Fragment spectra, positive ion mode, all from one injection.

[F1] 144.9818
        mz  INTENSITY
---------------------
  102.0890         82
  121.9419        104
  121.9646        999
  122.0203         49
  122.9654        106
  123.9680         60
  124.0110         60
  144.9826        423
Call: Ion formula probably C5H2N2NaS+. This scan alone may not settle the call. Some main peaks are unassigned, so the spectrum may be mixed. Retention 7.1 min.

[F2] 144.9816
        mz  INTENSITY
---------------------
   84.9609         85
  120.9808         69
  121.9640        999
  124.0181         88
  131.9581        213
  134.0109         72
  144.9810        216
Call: Ion formula probably C2H7ClO3P+. This scan alone may not settle the call. Some main peaks are unassigned, so the spectrum may be mixed. Retention 6.8 min.

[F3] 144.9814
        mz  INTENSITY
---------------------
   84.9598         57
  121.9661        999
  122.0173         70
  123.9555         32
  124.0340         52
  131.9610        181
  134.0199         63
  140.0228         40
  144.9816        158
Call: Likely inorganic or metal-containing ion. (p = 0.80). Retention 6.8 min.

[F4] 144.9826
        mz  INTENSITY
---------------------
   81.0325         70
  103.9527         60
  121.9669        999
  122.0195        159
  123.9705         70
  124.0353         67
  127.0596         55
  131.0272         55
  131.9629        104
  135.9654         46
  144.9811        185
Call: Likely inorganic or metal-containing ion. (p = 0.80). Retention 6.9 min.

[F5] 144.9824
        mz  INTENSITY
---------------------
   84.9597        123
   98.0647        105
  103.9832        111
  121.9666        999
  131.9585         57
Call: Ion formula probably C5H2N2NaS+. This scan alone may not settle the call. Some main peaks are unassigned, so the spectrum may be mixed. Retention 6.7 min.

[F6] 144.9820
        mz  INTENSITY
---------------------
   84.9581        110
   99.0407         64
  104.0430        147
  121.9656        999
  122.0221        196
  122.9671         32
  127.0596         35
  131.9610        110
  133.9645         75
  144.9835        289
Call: Ion formula probably C2H7ClO3P+. This scan alone may not settle the call. Some main peaks are unassigned, so the spectrum may be mixed. Retention 6.8 min.

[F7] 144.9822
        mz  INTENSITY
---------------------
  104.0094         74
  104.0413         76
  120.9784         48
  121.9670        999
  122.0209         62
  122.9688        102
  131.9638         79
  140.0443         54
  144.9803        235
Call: Likely inorganic or metal-containing ion. (p = 0.80). Retention 6.9 min.

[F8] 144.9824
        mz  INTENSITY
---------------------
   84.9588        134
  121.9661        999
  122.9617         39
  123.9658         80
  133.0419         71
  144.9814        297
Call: Ion formula probably C5H2N2NaS+. This scan alone may not settle the call. Some main peaks are unassigned, so the spectrum may be mixed. Retention 6.4 min.

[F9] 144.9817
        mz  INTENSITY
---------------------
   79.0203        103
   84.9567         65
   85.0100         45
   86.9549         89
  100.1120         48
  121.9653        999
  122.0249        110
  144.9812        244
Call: Ion formula probably C5H2N2NaS+. This scan alone may not settle the call. Some main peaks are unassigned, so the spectrum may be mixed. Retention 5.4 min.

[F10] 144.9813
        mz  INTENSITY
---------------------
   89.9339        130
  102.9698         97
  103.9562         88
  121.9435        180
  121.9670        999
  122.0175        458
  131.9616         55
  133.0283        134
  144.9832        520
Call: Likely inorganic or metal-containing ion. (p = 0.80). Retention 6.5 min.

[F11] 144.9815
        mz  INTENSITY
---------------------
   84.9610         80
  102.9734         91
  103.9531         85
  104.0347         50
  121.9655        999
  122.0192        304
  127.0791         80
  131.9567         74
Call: Likely inorganic or metal-containing ion. (p = 0.80). Retention 6.5 min.

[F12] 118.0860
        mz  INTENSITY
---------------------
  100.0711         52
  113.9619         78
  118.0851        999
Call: Composition C5H12NO2+; not identified further. This scan alone may not settle the call. Retention 4.8 min.

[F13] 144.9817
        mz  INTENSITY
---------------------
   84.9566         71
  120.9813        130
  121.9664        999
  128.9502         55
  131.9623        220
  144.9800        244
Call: Ion formula probably C5H2N2NaS+. This scan alone may not settle the call. Some main peaks are unassigned, so the spectrum may be mixed. Retention 6.5 min.

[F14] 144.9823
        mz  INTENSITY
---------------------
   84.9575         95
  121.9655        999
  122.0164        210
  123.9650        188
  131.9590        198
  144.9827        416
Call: Likely inorganic or metal-containing ion. (p = 0.80). Retention 7.1 min.

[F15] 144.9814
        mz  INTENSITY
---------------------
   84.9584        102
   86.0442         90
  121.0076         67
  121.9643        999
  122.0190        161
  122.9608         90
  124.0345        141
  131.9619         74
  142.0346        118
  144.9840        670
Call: Likely inorganic or metal-containing ion. This scan alone may not settle the call. (p = 0.57). Retention 6.3 min.

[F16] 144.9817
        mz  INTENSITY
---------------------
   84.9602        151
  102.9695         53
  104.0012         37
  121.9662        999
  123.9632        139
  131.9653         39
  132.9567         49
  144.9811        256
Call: Likely inorganic or metal-containing ion. (p = 0.80). Retention 7.1 min.

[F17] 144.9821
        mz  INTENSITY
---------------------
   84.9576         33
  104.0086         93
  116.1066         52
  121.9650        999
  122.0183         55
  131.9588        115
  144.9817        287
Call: Ion formula probably C5H2N2NaS+. This scan alone may not settle the call. Some main peaks are unassigned, so the spectrum may be mixed. Retention 6.7 min.

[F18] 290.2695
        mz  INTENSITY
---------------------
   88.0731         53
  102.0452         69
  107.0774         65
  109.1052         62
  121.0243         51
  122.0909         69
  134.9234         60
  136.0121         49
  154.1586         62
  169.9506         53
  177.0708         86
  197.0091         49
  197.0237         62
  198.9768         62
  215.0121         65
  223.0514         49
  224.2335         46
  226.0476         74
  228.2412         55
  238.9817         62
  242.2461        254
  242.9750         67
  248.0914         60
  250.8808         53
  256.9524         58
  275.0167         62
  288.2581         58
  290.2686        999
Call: Ion formula probably C16H36NO3+. Retention 6.6 min.

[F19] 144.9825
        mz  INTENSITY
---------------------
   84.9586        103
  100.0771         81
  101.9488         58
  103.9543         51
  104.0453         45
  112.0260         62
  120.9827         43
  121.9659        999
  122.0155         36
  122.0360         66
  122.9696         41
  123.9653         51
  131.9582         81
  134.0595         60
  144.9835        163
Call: Likely inorganic or metal-containing ion. (p = 0.80). Retention 6.7 min.

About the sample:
Acquired on: maXis 4G
Study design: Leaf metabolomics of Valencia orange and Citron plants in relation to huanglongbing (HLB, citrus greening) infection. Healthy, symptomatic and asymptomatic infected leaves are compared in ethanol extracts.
Sample metadata: run type: blank
Title: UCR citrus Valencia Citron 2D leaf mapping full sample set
